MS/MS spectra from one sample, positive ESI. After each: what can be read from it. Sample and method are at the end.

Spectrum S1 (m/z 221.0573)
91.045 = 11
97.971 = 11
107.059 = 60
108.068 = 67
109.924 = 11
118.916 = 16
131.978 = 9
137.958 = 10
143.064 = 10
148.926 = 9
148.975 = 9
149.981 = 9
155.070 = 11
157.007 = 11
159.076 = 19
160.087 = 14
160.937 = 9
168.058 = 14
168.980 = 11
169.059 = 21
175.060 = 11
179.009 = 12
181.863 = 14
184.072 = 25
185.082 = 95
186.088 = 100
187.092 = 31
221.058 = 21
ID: Ion formula probably C10H10ClN4+. A better scan would help confirm this. Elutes at 32 s.
Annotated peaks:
107.059 C6H7N2+
160.087 C9H10N3+
185.082 C10H9N4+
221.058 C10H10ClN4+ (precursor)

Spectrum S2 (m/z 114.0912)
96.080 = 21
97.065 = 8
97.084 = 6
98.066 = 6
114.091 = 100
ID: C6H12NO+; most likely C6H11NO as [M+H]+. No structure assigned. Elutes at 55 s.
Annotated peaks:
96.080 C6H10N+
97.065 C6H9O+
114.091 C6H12NO+ (precursor)

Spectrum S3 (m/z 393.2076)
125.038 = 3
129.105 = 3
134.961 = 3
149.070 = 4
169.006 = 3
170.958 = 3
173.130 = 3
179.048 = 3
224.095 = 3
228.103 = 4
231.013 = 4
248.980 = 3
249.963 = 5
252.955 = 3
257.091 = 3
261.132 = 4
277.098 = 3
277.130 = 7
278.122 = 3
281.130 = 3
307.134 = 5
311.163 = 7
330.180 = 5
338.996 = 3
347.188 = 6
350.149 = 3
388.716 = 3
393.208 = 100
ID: The ion is C16H34NaO9+. This ion alone may not settle the call. Elutes at 145 s.

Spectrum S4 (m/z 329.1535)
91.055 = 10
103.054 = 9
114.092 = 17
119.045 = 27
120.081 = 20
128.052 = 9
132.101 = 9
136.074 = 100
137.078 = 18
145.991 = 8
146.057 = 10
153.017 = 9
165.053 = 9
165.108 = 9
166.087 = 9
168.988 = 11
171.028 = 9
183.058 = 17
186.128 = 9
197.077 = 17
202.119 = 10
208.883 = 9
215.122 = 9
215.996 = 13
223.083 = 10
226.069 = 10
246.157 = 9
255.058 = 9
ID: Ion formula probably C15H25N2O4S+. A better scan would help confirm this. Elutes at 148 s.
Annotated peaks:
91.055 C7H7+
103.054 C8H7+
114.092 C6H12NO+
119.045 C3H7N2O3+
120.081 C8H10N+
128.052 C6H10NS+
132.101 C6H14NO2+
136.074 C8H10NO+
145.991 C4H4NO3S+
153.017 C7H5O4+
165.053 C9H9O3+
166.087 C9H12NO2+
171.028 C11H7S+
183.058 C8H11N2OS+
186.128 C13H16N+
215.122 C10H19N2OS+
226.069 C14H12NS+

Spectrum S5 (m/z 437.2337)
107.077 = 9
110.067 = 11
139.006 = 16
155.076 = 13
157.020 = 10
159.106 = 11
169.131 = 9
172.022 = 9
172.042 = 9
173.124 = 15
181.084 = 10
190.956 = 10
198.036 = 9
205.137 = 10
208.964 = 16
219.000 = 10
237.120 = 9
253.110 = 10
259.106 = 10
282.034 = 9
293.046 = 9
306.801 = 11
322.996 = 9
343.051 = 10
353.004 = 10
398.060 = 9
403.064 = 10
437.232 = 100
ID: Ion formula probably C18H38NaO10+. This ion alone may not settle the call. Some main peaks are unassigned, so the spectrum may be mixed. Elutes at 152 s.

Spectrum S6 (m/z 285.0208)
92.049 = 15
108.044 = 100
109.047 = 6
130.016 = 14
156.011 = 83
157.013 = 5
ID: [M+H]+ of C10H9ClN4O2S; best candidate, uncertain: Sulfachloropyridazine, Nc1ccc(S(=O)(=O)Nc2ccc(Cl)nn2)cc1. Class: Benzene and substituted derivatives. Elutes at 162 s.
Ranked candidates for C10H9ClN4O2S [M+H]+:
Sulfachloropyridazine, Nc1ccc(S(=O)(=O)Nc2ccc(Cl)nn2)cc1 (0.50)
Sulfaclozine, Nc1ccc(S(=O)(=O)Nc2cncc(Cl)n2)cc1 (0.06)
something else (0.44)
Annotated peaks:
92.049 C6H6N+
108.044 C6H6NO+
130.016 C4H5ClN3+
156.011 C6H6NO2S+

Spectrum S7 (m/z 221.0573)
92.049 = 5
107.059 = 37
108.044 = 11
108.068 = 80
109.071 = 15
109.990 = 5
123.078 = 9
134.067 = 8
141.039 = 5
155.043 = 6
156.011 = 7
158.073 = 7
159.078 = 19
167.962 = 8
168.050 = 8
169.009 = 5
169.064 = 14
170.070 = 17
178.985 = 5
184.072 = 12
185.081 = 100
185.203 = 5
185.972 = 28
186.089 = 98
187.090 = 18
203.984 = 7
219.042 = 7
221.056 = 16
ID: C10H10ClN4+; most likely C10H9ClN4 as [M+H]+. No structure assigned. Elutes at 165 s.
Ranked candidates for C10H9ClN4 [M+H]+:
4-N-(6-chloropyridazin-3-yl)benzene-1,4-diamine, Nc1ccc(Nc2ccc(Cl)nn2)cc1 (0.22)
something else (0.78)
Annotated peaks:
92.049 C6H6N+
107.059 C6H7N2+
170.070 C10H8N3+
185.081 C10H9N4+
221.056 C10H10ClN4+ (precursor)

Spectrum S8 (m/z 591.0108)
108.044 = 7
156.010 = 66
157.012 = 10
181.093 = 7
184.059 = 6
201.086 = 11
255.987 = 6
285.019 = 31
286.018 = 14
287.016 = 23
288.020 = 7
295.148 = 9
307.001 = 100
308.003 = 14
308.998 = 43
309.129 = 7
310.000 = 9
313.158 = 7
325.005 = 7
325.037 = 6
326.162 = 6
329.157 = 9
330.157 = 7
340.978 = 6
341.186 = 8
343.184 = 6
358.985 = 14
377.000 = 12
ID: Ion formula probably C20H18Cl2N8NaO4S2+. A better scan would help confirm this. Elutes at 166 s.
Annotated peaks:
108.044 C6H6NO+

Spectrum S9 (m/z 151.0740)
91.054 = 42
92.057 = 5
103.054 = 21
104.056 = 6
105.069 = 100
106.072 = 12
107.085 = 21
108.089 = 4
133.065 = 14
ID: Ion formula probably C9H11O2+. Elutes at 206 s.
Annotated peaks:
91.054 C7H7+
103.054 C8H7+
105.069 C8H9+
107.085 C8H11+
133.065 C9H9O+

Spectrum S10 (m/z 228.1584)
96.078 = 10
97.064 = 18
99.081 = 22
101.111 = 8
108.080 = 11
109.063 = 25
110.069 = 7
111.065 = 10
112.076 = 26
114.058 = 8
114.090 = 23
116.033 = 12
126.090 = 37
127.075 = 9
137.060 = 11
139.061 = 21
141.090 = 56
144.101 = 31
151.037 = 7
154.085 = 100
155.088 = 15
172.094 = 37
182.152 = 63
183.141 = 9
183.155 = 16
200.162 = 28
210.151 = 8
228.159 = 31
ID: C12H22NO3+; most likely C12H21NO3 as [M+H]+. No structure assigned. Elutes at 210 s.
Annotated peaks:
97.064 C6H9O+
99.081 C6H11O+
108.080 C7H10N+
109.063 C7H9O+
112.076 C6H10NO+
114.090 C6H12NO+
116.033 C4H6NO3+
126.090 C7H12NO+
127.075 C7H11O2+
141.090 C8H13O2+
144.101 C7H14NO2+
154.085 C8H12NO2+
182.152 C11H20NO+
200.162 C11H22NO2+
228.159 C12H22NO3+ (precursor)

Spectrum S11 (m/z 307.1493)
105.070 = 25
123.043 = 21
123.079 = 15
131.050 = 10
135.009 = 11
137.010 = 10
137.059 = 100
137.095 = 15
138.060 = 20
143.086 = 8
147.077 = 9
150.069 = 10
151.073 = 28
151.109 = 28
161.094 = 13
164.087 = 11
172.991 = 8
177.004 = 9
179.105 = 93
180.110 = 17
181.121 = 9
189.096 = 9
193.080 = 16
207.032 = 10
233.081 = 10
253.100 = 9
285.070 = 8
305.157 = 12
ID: Ion formula probably C15H24NaO5+. A better scan would help confirm this. Elutes at 214 s.
Annotated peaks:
105.070 C8H9+
123.043 C7H7O2+
131.050 C9H7O+
137.059 C8H9O2+
143.086 C11H11+
147.077 C8H12NaO+
151.073 C7H12NaO2+
161.094 C9H14NaO+

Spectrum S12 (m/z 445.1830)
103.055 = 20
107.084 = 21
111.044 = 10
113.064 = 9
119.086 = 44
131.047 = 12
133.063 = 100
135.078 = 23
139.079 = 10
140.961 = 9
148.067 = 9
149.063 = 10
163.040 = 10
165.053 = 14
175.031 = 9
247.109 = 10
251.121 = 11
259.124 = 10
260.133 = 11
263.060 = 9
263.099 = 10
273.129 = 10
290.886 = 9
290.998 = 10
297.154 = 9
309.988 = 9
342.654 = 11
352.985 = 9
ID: Ion formula probably C24H29O8+. A better scan would help confirm this. Elutes at 225 s.
Annotated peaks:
103.055 C8H7+
107.084 C8H11+
111.044 C6H7O2+
119.086 C9H11+
131.047 C9H7O+
133.063 C9H9O+
163.040 C9H7O3+
165.053 C9H9O3+
247.109 C18H15O+
273.129 C13H21O6+

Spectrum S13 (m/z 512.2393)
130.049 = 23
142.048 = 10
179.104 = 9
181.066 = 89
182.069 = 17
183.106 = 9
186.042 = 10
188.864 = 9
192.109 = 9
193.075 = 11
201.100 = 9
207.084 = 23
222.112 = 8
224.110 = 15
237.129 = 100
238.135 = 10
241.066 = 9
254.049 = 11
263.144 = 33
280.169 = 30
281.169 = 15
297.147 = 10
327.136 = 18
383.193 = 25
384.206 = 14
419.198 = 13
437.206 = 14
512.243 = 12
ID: C24H38N3O7S+; most likely C24H37N3O7S as [M+H]+. No structure assigned. Class: Carboxylic acids and derivatives. A better scan would help confirm this. Elutes at 230 s.
Ranked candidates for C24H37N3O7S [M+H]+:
CC(C)(C)c1cc(SCC(NC(=O)CCC(N)C(=O)O)C(=O)NCC(=O)O)cc(C(C)(C)C)c1O (in silico) (0.18)
something else (0.82)
Annotated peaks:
130.049 C5H8NO3+
142.048 C6H8NO3+
186.042 C4H12NO5S+
193.075 C13H9N2+
201.100 C12H13N2O+
222.112 C12H16NO3+
254.049 C11H12NO4S+
327.136 C15H23N2O4S+
419.198 C22H31N2O4S+
437.206 C22H33N2O5S+
512.243 C24H38N3O7S+ (precursor)

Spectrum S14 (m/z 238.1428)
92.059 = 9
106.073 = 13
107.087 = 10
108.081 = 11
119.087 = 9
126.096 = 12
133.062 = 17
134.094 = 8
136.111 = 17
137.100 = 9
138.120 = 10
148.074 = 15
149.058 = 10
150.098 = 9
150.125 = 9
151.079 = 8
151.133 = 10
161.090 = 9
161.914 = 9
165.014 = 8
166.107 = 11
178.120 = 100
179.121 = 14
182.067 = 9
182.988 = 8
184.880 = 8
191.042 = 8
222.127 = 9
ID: Ion formula probably C13H20NO3+. A better scan would help confirm this. Elutes at 233 s.
Annotated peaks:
107.087 C8H11+
108.081 C7H10N+
136.111 C9H14N+
148.074 C9H10NO+
149.058 C9H9O2+
178.120 C11H16NO+

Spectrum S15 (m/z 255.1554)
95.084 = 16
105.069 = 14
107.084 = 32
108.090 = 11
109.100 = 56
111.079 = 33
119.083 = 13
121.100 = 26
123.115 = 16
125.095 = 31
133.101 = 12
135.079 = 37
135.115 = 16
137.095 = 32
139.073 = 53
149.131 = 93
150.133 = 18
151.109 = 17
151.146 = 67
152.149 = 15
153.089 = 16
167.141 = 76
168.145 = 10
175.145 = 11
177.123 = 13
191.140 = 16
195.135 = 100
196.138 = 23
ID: Ion formula probably C12H24NaO4+. A better scan would help confirm this. Elutes at 238 s.
Annotated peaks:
133.101 C10H13+
137.095 C9H13O+
151.109 C8H16NaO+
153.089 C7H14NaO2+
177.123 C10H18NaO+
191.140 C11H20NaO+
195.135 C10H20NaO2+

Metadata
Source: Homo sapiens
Mass spectrometer: maXis
Preparation in this study: 2013 protocol into aqueous and organic fractions; UPLC-QTOF MS on a maXis instrument.
Sample metadata: material: gastrointestinal mucosal biopsy or stool; method: organic extract, maXis
Dataset: Human dataset
Repository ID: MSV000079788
